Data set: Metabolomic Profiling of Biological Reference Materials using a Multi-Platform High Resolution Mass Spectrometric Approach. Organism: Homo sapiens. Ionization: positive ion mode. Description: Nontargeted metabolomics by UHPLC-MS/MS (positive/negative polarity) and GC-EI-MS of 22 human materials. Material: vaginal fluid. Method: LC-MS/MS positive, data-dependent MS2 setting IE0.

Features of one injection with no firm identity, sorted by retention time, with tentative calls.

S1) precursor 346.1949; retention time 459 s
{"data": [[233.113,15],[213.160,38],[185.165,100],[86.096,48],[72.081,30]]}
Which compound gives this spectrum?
Fragments with one fitting formula: 86.096 C5H12N+, 72.081 C4H10N+. Commonly read as 86.096 (leucine or isoleucine immonium), though other structures fit. No confident formula. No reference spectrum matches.

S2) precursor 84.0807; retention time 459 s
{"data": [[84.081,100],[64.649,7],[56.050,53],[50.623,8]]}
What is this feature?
Neutral losses: C2H4 to 56.050. C5H10N+; most likely C5H9N as [M+H]+. No structure assigned. This scan alone may not settle the call. Estimated probability 0.91.
Possible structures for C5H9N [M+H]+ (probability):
  Pentanenitrile, CCCCC#N: 31%
  2-Methylbutyronitrile, CCC(C)C#N: 5%
  not listed: 64%

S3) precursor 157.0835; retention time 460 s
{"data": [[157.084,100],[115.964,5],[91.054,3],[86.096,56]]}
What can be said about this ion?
No confident formula. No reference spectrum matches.

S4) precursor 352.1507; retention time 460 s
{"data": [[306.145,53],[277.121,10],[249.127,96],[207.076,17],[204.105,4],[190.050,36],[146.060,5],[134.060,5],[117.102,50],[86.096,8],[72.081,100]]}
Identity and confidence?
Neutral losses: CH2O2 to 306.145. Ion formula probably C16H22N3O6+. This scan alone may not settle the call. Estimated probability 0.70.
Possible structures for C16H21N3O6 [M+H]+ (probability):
  Phe-Glu-Gly, NC(Cc1ccccc1)C(=O)NC(CCC(=O)O)C(=O)NCC(=O)O: 46%
  not listed: 54%

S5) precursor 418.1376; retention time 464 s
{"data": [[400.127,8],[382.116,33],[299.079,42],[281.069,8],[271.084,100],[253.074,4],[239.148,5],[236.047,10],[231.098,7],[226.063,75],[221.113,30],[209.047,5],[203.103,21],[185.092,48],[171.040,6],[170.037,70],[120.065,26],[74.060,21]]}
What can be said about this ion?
Neutral losses: 2 H2O to 382.116. Fragment formulas: 271.084 C12H16ClN2O3+, 226.063 C11H13ClNO2+. C17H25ClN3O7+; most likely C17H24ClN3O7 as [M+H]+. No structure assigned. Likely class: Carboxylic acids and derivatives. Estimated probability 0.78.

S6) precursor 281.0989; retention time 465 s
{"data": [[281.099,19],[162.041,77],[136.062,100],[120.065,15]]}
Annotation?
Main product ions: 162.041 C6H4N5O+, 136.062 C5H6N5+, 120.065 C4H10NO3+. [M+H]+ of C10H12N6O4; best candidate, uncertain: 3-hydroxy-2-(7H-purin-6-ylcarbamoylamino)butanoic acid, CC(O)C(NC(=O)Nc1ncnc2nc[nH]c12)C(=O)O. Estimated probability 0.66.
Possible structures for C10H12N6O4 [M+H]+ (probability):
  3-hydroxy-2-(7H-purin-6-ylcarbamoylamino)butanoic acid, CC(O)C(NC(=O)Nc1ncnc2nc[nH]c12)C(=O)O: 66%
  not listed: 34%

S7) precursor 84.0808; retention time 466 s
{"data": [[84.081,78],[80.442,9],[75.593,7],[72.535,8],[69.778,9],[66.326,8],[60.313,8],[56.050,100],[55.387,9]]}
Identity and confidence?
Neutral losses: C2H4 to 56.050. The ion is C5H10N+. This scan alone may not settle the call. Estimated probability 0.98.
Possible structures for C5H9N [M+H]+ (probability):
  Pentanenitrile, CCCCC#N: 12%
  2-Methylbutyronitrile, CCC(C)C#N: 5%
  not listed: 83%

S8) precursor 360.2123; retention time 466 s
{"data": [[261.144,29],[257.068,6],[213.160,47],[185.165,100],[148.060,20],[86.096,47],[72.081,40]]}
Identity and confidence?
Tentatively Ile-Val-Glu, CCC(C)C(N)C(=O)NC(C(=O)NC(CCC(=O)O)C(=O)O)C(C)C or a related isomer (C16H29N3O6, [M+H]+). Likely class: Polypeptides. Estimated probability 0.51.
Possible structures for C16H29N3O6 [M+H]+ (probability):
  Leu-Val-Glu, CC(C)CC(N)C(=O)NC(C(=O)NC(CCC(=O)O)C(=O)O)C(C)C: 18%
  Ile-Val-Glu, CCC(C)C(N)C(=O)NC(C(=O)NC(CCC(=O)O)C(=O)O)C(C)C: 9%
  Val-Leu-Glu, CC(C)CC(NC(=O)C(N)C(C)C)C(=O)NC(CCC(=O)O)C(=O)O: 4%
  not listed: 69%

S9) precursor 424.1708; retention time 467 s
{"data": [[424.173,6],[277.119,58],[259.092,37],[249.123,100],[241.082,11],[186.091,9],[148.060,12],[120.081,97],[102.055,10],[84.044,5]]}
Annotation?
Tentatively Phe-Glu-Glu, NC(Cc1ccccc1)C(=O)NC(CCC(=O)O)C(=O)NC(CCC(=O)O)C(=O)O or a related isomer (C19H25N3O8, [M+H]+). Estimated probability 0.52.
Possible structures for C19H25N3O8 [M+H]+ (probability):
  Phe-Glu-Glu, NC(Cc1ccccc1)C(=O)NC(CCC(=O)O)C(=O)NC(CCC(=O)O)C(=O)O: 35%
  not listed: 65%

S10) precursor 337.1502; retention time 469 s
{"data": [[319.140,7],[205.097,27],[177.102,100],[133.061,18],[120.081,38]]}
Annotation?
Fragments: 205.097 C11H13N2O2+, 177.102 C10H13N2O+, 133.061 C4H9N2O3+, 120.081 C8H10N+. Tentatively NCC(=O)NC(Cc1ccccc1)C(=O)NCC(=O)NCC(=O)O or a related isomer (C15H20N4O5, [M+H]+). Likely class: Polypeptides. Estimated probability 0.67.
Possible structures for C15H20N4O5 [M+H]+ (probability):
  NCC(=O)NC(Cc1ccccc1)C(=O)NCC(=O)NCC(=O)O: 67%
  not listed: 33%

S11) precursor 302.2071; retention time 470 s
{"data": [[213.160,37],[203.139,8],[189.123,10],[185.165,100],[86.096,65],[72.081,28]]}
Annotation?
Tentatively Ile-Val-Ala, CCC(C)C(N)C(=O)NC(C(=O)NC(C)C(=O)O)C(C)C or a related isomer (C14H27N3O4, [M+H]+). Likely class: Polypeptides. Estimated probability 0.51.
Possible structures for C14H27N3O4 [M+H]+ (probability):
  Ile-Val-Ala, CCC(C)C(N)C(=O)NC(C(=O)NC(C)C(=O)O)C(C)C: 24%
  Val-Ile-Ala, CCC(C)C(NC(=O)C(N)C(C)C)C(=O)NC(C)C(=O)O: 4%
  Leu-Val-Ala, CC(C)CC(N)C(=O)NC(C(=O)NC(C)C(=O)O)C(C)C: 3%
  not listed: 69%

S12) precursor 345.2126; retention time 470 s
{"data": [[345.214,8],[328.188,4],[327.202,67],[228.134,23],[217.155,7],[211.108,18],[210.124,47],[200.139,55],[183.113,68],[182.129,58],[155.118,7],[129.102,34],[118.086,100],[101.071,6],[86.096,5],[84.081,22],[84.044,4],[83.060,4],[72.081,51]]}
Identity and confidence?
Neutral losses: H2O to 327.202. Tentatively Gln-Val-Val, CC(C)C(NC(=O)C(NC(=O)C(N)CCC(N)=O)C(C)C)C(=O)O or a related isomer (C15H28N4O5, [M+H]+). Estimated probability 0.51.
Possible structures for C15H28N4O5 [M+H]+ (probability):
  Gln-Val-Val, CC(C)C(NC(=O)C(NC(=O)C(N)CCC(N)=O)C(C)C)C(=O)O: 39%
  not listed: 61%

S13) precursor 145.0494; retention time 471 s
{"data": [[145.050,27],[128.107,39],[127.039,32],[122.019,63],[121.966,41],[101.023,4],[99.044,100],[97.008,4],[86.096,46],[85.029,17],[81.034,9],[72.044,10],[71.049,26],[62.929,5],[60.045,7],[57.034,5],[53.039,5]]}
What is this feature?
Neutral losses: H2O to 127.039, CH2O2 to 99.044, C2H4O2 to 85.029, C2H2O3 to 71.049. Fragments with one fitting formula: 127.039 C6H7O3+, 99.044 C5H7O2+, 71.049 C4H7O+. No confident formula. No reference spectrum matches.

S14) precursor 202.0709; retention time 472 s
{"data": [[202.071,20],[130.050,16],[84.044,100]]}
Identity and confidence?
Fragments: 130.050 C5H8NO3+, 84.044 C4H6NO+. C8H12NO5+; most likely C8H11NO5 as [M+H]+. No structure assigned. Likely class: Carboxylic acids and derivatives. Estimated probability 0.88.

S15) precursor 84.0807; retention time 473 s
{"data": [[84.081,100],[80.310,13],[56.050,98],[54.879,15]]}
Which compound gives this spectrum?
Neutral losses: C2H4 to 56.050. C5H10N+; most likely C5H9N as [M+H]+. No structure assigned. This scan alone may not settle the call. Estimated probability 0.91.
Possible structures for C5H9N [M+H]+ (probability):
  Pentanenitrile, CCCCC#N: 31%
  2-Methylbutyronitrile, CCC(C)C#N: 5%
  1-methyl-1-azaspiro[2.2]pentane, CN1CC12CC2: 3%
  not listed: 61%

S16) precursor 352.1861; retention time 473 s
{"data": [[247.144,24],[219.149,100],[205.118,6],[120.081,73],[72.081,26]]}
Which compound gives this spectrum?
Tentatively Phe-Val-Ser, CC(C)C(NC(=O)C(N)Cc1ccccc1)C(=O)NC(CO)C(=O)O or a related isomer (C17H25N3O5, [M+H]+). Likely class: Polypeptides. Estimated probability 0.52.
Possible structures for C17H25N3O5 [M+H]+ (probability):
  Phe-Val-Ser, CC(C)C(NC(=O)C(N)Cc1ccccc1)C(=O)NC(CO)C(=O)O: 34%
  Phe-Ser-Val, CC(C)C(NC(=O)C(CO)NC(=O)C(N)Cc1ccccc1)C(=O)O: 6%
  not listed: 60%
